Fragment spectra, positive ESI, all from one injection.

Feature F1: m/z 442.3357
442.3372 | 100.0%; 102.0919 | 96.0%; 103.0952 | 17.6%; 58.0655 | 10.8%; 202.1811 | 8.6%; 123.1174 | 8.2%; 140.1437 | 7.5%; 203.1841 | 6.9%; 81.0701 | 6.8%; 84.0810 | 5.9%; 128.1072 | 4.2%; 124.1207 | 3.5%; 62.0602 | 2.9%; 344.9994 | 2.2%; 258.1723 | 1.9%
C24H45N2O5+; most likely C24H44N2O5 as [M+H]+. No structure assigned. The selected precursor is its M+1 isotope peak. tR 3.4 min. Energy setting: 35.

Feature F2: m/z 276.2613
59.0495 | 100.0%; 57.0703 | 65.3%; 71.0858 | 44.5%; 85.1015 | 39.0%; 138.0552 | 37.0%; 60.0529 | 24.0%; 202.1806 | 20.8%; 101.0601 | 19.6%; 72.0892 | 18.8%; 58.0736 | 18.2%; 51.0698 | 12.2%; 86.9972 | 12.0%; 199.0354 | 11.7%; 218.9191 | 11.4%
C16H35O3+; most likely C16H34O3 as [M+H]+. No structure assigned. The selected precursor is its M+1 isotope peak. tR 3.4 min. Energy setting: 35.

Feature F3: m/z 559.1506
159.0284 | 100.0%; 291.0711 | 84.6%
Best ion formula, uncertain: C20H24N8NaO10+. This ion alone may not settle the call. tR 3.3 min. Energy setting: 35.
Fragment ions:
  m/z 159.0284 C5H4N4NaO+

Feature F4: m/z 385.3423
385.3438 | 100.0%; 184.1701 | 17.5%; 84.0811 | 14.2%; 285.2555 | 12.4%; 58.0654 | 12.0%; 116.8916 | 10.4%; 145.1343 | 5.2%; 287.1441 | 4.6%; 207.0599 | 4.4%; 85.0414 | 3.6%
Best ion formula, uncertain: C22H45N2O3+. tR 3.4 min. Energy setting: 35.
Chance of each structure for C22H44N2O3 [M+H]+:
  0.14 CCCOCC(C)CN1CCCC1C1CC(C)N(CC(O)COCCC)C1
  0.86 not listed
Fragment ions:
  m/z 385.3438 C22H45N2O3+ precursor
  m/z 285.2555 C16H33N2O2+
  m/z 184.1701 C11H22NO+
  m/z 145.1343 C7H17N2O+
  m/z 84.0811 C5H10N+
  m/z 58.0654 C3H8N+

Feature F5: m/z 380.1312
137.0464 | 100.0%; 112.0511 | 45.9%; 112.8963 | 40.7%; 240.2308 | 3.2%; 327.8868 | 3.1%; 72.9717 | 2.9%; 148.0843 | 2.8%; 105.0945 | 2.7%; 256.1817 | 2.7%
Unknown. tR 3.4 min. Energy setting: 35.

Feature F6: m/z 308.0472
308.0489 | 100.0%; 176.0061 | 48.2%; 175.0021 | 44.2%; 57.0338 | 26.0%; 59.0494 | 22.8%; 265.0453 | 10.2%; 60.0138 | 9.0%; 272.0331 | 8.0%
Precursor loses C5H8O4 to 176.0061. tR 3.4 min. Energy setting: 35.

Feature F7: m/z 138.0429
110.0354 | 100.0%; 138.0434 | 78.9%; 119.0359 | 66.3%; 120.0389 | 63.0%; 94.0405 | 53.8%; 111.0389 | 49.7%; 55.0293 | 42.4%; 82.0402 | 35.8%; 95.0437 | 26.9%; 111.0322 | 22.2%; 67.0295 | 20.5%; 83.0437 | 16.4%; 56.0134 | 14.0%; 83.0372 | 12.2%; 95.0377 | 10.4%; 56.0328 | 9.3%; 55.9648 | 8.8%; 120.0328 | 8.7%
No confident match or formula. The spectrum may be mixed. tR 3.3 min. Energy setting: 35.

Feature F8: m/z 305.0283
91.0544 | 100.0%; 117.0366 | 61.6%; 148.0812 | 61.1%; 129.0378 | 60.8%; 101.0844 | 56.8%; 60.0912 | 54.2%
Composition C10H10KN4O5+; not identified further. This ion alone may not settle the call. Much of the strong signal is not assigned to this ion. tR 3.3 min. Energy setting: 35.

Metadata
Source: Vibrio cholerae
Mass spectrometer: Thermo Fusion Orbitrap
Method: hilic pos
Material: bacterial cells
Strain: N16961 background
Run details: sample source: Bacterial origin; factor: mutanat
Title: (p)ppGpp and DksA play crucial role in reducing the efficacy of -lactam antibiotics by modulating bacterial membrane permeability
